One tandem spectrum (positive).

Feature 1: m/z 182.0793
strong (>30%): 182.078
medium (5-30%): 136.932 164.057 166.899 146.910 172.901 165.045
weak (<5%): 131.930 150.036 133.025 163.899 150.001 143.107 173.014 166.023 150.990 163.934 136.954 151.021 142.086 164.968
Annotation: Ion formula probably C7H13NNaO3+. This ion alone may not settle the call. tR 377 s.

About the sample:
Sample origin: Mus musculus
Acquired on: 6545 Q-TOF LC/MS
Material: bronchoalveolar lavage fluid
Extract: chloroform-methanol-water (1:3:1)
Treatment: ARDS, sham treatment
Health: ARDS
Latitude and longitude as deposited: 40.00 N, 83.02 W
Study: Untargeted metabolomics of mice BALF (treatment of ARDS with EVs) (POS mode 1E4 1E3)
